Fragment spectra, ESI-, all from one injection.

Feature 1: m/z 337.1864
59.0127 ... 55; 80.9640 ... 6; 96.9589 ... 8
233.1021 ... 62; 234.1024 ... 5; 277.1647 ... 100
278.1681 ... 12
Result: Mass differences fit C2H4O2 to 277.1647. Formula candidates: C15H29O8- 0.86. Assuming C15H29O8-: peaks explained: 277.1647 C13H25O6-, 233.1021 C10H17O6-, 59.0127 C2H3O2-.

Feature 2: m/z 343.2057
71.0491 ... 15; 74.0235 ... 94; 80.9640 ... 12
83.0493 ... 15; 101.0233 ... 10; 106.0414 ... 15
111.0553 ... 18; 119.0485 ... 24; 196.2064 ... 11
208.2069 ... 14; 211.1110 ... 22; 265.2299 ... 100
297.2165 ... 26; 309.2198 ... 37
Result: By mass alone: 111.0553 C5H7N2O-, 101.0233 C4H5O3-, 74.0235 C2H4NO2-. Often a marker: 74.0235 (glycinate); isomers are possible.

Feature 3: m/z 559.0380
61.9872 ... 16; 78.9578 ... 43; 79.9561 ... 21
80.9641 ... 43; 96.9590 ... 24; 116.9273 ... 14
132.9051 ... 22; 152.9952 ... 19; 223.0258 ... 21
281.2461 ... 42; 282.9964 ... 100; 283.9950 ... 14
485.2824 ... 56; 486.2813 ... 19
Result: Unknown.

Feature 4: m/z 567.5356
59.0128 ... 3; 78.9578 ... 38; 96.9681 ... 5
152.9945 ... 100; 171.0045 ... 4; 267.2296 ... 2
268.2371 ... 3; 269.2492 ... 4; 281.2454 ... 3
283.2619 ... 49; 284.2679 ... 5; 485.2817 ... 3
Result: Tentative composition C36H71O4-. Much of the strong signal is not assigned to this ion.

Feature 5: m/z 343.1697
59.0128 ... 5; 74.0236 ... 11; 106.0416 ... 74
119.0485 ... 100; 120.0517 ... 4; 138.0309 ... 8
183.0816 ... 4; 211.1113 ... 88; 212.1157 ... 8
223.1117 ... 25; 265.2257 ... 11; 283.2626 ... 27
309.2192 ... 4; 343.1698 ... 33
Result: By mass alone: 74.0236 C2H4NO2-, 59.0128 C2H3O2-.

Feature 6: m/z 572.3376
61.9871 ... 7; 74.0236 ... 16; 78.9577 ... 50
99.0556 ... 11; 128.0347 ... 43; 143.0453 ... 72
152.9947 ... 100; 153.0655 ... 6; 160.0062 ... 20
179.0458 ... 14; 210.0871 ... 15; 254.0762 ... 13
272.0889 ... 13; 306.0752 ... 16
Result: By mass alone: 143.0453 C5H7N2O3-, 128.0347 C5H6NO3-, 99.0556 C4H7N2O-, 74.0236 C2H4NO2-. Often a marker: 74.0236 (glycinate); isomers are possible.

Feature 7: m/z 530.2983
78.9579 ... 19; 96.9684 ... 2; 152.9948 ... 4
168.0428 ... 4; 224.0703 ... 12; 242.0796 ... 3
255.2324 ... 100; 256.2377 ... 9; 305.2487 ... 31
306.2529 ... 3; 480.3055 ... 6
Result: The ion is C24H50ClNO7P-.

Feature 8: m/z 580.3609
59.0128 ... 13 C2H3O2-; 78.9578 ... 9 O3P-; 152.9947 ... 3
168.0425 ... 3; 224.0698 ... 8 C14H10NO2-; 281.2464 ... 100 C18H33O2-
282.2517 ... 12; 506.3247 ... 4
Result: Tentatively the lipid LPC 18:1 (C26H52NO7P, [M+CH3COO]-).

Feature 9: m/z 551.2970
59.0127 ... 100 C2H3O2-; 78.9577 ... 59 O3P-; 87.0440 ... 10 C4H7O2-
96.9589 ... 6; 96.9681 ... 5 H2O4P-; 116.9271 ... 8
131.0334 ... 11 C5H7O4-; 152.9945 ... 59 C3H6O5P-; 171.0042 ... 8 C3H8O6P-
196.8923 ... 12; 255.2321 ... 8 C16H31O2-; 281.2460 ... 80 C18H33O2-
282.2508 ... 10; 283.2645 ... 5
Result: Tentative composition C26H48O10P-.

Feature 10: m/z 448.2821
78.9577 ... 100 O3P-; 96.9589 ... 5; 140.0107 ... 34 C2H7NO4P-
152.9946 ... 7 C3H6O5P-; 196.0383 ... 38; 208.9736 ... 4
225.0052 ... 16; 226.0090 ... 8; 227.0007 ... 4
251.2393 ... 17; 282.9966 ... 7; 358.9905 ... 4
387.2284 ... 4 C20H36O5P- (loss of C2H7NO); 448.2805 ... 27 C22H43NO6P- precursor
Result: Tentatively the lipid LPE O-17:2 (C22H44NO6P, [M-H]-).

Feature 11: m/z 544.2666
78.9578 ... 42 O3P-; 96.9682 ... 11 H2O4P-; 128.0347 ... 4
143.0452 ... 5; 152.9947 ... 100; 171.0040 ... 4
Result: Likely the lipid LPS 18:1 (C24H46NO9P, [M+Na-2H]-). Another ion of the same compound would help confirm this.

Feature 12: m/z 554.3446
59.0128 ... 16 C2H3O2-; 78.9578 ... 9 O3P-; 152.9949 ... 3
168.0424 ... 2; 224.0701 ... 8 C14H10NO2-; 255.2322 ... 100 C16H31O2-
256.2375 ... 10; 329.2493 ... 2; 480.3056 ... 5 C23H47NO7P- (loss of C3H6O2)
Result: Tentatively the lipid LPC 16:0 (C24H50NO7P, [M+CH3COO]-).

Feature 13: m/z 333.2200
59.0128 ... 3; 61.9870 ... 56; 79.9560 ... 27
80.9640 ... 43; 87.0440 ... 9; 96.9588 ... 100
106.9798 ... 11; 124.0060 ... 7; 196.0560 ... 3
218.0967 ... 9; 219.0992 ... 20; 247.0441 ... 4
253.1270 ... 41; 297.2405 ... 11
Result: Mass differences fit HCl to 297.2405. By mass alone: 87.0440 C4H7O2-.

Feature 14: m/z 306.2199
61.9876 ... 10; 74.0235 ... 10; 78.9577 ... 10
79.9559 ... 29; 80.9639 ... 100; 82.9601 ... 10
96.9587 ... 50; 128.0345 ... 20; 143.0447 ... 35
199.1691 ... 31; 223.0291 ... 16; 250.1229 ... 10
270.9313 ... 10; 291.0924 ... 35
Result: By mass alone: 74.0235 C2H4NO2-.

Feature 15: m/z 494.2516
59.0127 ... 2; 78.9577 ... 41 O3P-; 96.9681 ... 4
152.9945 ... 100 C3H6O5P-; 171.0042 ... 3; 187.1665 ... 4
253.2171 ... 2; 283.2622 ... 3; 297.2779 ... 2
407.2167 ... 5 C19H36O7P- (loss of C3H5NO2)
Result: Likely the lipid LPS 16:1 (C22H42NO9P, [M-H]-).

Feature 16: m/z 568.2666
78.9578 ... 34 O3P-; 96.9683 ... 4; 152.9948 ... 100 C3H6O5P-
171.0045 ... 3; 241.0117 ... 2; 253.2174 ... 6
269.2493 ... 5
Result: Tentatively the lipid LPS 22:6 (C28H44NO9P, [M-H]-).

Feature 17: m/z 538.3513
59.0127 ... 14 C2H3O2-; 72.9918 ... 12 C2HO3-; 78.9578 ... 100 O3P-
99.9248 ... 22; 100.9328 ... 9; 115.9197 ... 25
116.9188 ... 10; 152.9946 ... 22 C3H6O5P-; 156.9228 ... 14
168.0428 ... 11 C4H11NO4P-; 196.8928 ... 11; 224.0699 ... 18
239.2378 ... 17; 464.3185 ... 24
Result: Tentative composition C26H53NO8P-.

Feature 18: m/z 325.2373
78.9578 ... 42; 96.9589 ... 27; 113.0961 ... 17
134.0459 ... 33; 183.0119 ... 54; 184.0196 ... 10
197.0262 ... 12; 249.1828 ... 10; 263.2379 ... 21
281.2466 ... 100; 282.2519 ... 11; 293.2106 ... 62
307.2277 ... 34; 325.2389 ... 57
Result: C19H33O4-; most likely C19H34O4 as [M-H]-. No structure assigned.

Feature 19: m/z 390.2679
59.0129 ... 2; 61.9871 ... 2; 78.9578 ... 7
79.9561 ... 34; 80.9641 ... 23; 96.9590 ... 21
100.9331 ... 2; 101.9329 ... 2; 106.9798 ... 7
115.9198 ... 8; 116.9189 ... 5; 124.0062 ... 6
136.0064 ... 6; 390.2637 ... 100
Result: Formula candidates: C20H40NO4S- 0.84. The first would be C20H41NO4S as [M-H]-. Assuming C20H40NO4S-: main product ions: 136.0064 C3H6NO3S-, 124.0062 C2H6NO3S-, 106.9798 C2H3O3S-, 96.9590 HO4S-, 80.9641 HO3S-, 59.0129 C2H3O2-.

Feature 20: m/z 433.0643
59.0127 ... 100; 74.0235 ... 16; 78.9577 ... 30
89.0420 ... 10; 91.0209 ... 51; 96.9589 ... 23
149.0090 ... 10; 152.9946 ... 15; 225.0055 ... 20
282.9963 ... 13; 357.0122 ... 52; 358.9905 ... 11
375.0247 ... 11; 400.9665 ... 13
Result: By mass alone: 74.0235 C2H4NO2-, 59.0127 C2H3O2-. Often a marker: 74.0235 (glycinate); isomers are possible.

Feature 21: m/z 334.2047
61.9872 ... 2; 78.9575 ... 1; 79.9561 ... 17
80.9641 ... 19 HO3S-; 96.9590 ... 21 HO4S-; 98.9550 ... 1
106.9798 ... 8 C2H3O3S-; 116.9270 ... 1; 124.0064 ... 5 C2H6NO3S-
226.2170 ... 1; 253.2174 ... 1; 254.1279 ... 4
268.2282 ... 2; 334.2041 ... 100 C16H32NO4S- precursor
Result: Tentative composition C16H32NO4S-.

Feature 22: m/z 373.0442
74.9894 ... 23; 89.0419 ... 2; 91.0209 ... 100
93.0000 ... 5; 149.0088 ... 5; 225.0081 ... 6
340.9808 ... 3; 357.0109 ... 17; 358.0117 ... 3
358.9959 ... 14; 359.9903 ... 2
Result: Formula candidates: C12H13N4O8S- 0.10.

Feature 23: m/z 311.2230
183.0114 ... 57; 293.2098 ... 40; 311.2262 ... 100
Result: The ion is C18H31O4-. A better scan would help confirm this.

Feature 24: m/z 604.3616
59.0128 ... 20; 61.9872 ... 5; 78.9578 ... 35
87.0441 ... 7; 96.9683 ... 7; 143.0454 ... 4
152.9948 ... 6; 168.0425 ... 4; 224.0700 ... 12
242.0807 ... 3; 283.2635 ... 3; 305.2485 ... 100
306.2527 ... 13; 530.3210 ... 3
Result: By mass alone: 87.0441 C4H7O2-, 59.0128 C2H3O2-.

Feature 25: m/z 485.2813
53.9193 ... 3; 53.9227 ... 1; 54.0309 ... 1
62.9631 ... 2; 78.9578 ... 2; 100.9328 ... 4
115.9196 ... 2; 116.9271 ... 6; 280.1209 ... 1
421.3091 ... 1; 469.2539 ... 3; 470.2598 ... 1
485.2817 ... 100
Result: Tentative composition C29H42O4P-.

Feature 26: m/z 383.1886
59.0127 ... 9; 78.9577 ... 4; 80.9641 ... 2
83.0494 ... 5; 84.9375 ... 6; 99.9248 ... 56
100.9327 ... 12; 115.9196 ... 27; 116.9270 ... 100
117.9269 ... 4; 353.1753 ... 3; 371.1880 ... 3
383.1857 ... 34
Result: By mass alone: 83.0494 C5H7O-, 59.0127 C2H3O2-.

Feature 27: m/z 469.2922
78.9578 ... 100 O3P-; 80.9641 ... 4; 96.9589 ... 4
96.9681 ... 5 H2O4P-; 99.9248 ... 3; 100.9329 ... 10
115.9197 ... 31; 152.9946 ... 51 C3H6O5P-; 171.0043 ... 7 C3H8O6P-
241.2169 ... 3; 377.2486 ... 27; 378.2495 ... 3
395.2520 ... 7 C19H40O6P- (loss of C3H6O2); 469.2986 ... 33
Result: Likely the lipid LPG O-16:0 (C22H47O8P, [M-H]-).

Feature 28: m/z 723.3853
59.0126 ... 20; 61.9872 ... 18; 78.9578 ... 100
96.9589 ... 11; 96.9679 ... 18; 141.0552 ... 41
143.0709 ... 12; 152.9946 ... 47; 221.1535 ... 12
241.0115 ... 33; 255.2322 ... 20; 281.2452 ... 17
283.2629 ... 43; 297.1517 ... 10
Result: By mass alone: 143.0709 C7H11O3-, 141.0552 C7H9O3-.

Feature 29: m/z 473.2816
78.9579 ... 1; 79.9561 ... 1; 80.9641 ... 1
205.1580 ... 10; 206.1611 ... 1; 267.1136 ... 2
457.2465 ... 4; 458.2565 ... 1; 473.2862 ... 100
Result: Formula candidates: C28H42O4P- 0.44.

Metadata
Study organism: Rattus norvegicus
Instrument: Thermo Q Exactive HF-X Orbitrap
Run details: method: negative ion mode, reversed phase HSS T3; material: Rat H9C2 cell line; chromatography: Reversed phase; ACQUITY UPLC HSS T3 (100 x 2.1mm,1.8um)
Study: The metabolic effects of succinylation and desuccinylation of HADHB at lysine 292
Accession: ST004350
